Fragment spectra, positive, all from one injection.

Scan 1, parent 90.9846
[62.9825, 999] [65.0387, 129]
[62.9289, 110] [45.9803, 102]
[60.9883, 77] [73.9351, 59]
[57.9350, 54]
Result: Reads as inorganic or metal-containing ion. Eluted at 1140 s.

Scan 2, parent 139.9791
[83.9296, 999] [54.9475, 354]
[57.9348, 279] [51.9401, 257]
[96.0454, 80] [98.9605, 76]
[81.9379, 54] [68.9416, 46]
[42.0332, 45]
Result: Reads as inorganic or metal-containing ion. Eluted at 1127 s.

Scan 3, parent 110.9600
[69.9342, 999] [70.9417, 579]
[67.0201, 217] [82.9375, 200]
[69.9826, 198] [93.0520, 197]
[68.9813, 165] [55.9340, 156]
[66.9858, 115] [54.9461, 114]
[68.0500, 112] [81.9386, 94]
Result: Reads as inorganic or metal-containing ion. Eluted at 1185 s.

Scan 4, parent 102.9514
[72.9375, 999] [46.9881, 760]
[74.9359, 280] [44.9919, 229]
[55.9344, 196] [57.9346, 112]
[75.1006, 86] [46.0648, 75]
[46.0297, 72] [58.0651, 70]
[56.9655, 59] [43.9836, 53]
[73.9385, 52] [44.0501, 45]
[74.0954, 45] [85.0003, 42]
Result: Reads as inorganic or metal-containing ion. Eluted at 1133 s.

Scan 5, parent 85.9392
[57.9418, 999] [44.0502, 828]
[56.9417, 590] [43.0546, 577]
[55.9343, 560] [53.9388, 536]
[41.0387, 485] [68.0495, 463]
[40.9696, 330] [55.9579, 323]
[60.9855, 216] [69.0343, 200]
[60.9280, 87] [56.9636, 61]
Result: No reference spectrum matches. No confident formula. Eluted at 1228 s.

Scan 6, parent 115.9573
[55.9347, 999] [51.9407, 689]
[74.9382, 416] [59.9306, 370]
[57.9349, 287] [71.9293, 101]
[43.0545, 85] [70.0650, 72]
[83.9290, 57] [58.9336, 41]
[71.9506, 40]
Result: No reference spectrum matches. No confident formula. Precursor loses CH2O2 + H2O to 51.9407. Eluted at 1121 s.

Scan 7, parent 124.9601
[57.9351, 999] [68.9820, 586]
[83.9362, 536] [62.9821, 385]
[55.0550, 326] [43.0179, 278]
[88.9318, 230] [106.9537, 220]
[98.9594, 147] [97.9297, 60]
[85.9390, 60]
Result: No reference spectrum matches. No confident formula. Eluted at 1190 s.

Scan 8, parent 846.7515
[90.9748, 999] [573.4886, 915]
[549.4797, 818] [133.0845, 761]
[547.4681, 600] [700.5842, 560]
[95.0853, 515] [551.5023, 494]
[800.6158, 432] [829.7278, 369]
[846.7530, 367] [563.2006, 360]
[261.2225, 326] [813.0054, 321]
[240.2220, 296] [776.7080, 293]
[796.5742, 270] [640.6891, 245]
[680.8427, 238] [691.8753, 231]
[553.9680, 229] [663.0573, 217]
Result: Tentative composition C53H100NO6+. Eluted at 1120 s.

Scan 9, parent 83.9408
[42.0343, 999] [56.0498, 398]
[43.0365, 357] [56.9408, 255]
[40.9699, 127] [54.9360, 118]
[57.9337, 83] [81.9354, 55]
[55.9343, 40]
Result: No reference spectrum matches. No confident formula. Eluted at 1257 s.

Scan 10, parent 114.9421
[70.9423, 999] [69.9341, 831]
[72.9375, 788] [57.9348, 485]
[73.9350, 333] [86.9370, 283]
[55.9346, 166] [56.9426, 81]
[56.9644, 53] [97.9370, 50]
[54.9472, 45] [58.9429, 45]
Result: Reads as inorganic or metal-containing ion. Eluted at 1206 s.

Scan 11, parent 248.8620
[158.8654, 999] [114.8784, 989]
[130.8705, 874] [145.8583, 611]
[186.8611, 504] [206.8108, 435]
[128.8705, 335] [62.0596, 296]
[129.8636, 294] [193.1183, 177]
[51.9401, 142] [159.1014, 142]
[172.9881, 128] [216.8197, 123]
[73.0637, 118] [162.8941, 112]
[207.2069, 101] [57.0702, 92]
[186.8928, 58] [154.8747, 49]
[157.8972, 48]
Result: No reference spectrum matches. No confident formula. Eluted at 1123 s.

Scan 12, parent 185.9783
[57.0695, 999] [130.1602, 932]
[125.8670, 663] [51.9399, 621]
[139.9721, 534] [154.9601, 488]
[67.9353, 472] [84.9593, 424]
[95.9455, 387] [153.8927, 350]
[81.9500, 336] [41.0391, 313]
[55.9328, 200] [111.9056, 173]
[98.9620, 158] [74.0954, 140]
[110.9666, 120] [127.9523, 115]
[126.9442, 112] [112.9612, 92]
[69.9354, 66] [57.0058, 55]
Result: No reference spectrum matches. No confident formula. Precursor loses CH2O2 to 139.9721. Eluted at 1124 s.

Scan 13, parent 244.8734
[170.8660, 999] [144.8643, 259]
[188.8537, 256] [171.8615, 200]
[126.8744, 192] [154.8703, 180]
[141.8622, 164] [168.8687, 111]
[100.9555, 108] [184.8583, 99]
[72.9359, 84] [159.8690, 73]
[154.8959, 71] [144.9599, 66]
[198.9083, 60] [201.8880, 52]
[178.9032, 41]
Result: Tentative composition C6HCl4O2+. Much of the strong signal is not assigned to this ion. Eluted at 1141 s.

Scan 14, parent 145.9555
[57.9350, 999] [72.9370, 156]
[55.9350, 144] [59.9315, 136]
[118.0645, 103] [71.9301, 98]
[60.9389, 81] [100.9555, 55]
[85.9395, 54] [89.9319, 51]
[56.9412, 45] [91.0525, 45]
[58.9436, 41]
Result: Reads as inorganic or metal-containing ion. Eluted at 1166 s.

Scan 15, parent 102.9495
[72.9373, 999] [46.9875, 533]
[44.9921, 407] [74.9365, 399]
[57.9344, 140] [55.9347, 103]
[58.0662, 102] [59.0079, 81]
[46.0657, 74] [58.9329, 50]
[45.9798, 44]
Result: Reads as inorganic or metal-containing ion. Eluted at 1135 s.

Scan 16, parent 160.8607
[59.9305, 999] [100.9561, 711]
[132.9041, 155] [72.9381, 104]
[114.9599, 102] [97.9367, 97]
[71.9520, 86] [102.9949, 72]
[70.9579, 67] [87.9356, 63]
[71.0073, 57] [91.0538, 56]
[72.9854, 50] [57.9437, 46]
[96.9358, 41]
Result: Reads as inorganic or metal-containing ion. Eluted at 1141 s.

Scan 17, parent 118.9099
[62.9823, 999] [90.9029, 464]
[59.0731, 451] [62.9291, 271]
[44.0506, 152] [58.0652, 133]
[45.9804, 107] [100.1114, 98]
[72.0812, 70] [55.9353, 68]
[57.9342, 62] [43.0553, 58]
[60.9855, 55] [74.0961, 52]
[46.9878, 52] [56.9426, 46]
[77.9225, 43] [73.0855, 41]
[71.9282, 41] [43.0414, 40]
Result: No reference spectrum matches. No confident formula. Eluted at 1131 s.

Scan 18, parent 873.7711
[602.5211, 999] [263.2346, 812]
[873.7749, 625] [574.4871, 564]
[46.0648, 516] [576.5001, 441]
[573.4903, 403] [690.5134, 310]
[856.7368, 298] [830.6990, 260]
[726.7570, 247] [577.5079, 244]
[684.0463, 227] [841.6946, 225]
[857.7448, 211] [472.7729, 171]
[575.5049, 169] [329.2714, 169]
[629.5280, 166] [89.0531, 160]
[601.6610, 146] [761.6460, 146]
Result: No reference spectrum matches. No confident formula. By mass alone: 46.0648 C2H8N+. Eluted at 1122 s.

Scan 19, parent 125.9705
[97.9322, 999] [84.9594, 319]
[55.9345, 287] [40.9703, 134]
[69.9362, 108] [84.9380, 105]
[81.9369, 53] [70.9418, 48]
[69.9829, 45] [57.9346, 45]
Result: Reads as inorganic or metal-containing ion. Eluted at 1161 s.

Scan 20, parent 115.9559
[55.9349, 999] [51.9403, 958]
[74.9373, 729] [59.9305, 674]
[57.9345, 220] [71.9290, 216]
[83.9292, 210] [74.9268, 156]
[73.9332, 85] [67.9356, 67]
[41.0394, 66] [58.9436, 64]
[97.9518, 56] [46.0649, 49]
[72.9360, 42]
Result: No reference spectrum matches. No confident formula. Precursor loses CH4O to 83.9292, C2H4O2 to 55.9349, CH2O2 + H2O to 51.9403. Eluted at 1117 s.

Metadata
Sample origin: Homo sapiens
Mass spectrometer: 6545 Q-TOF LC/MS
Sample: method: reversed-phase LC; dose: 5 uL injection
Data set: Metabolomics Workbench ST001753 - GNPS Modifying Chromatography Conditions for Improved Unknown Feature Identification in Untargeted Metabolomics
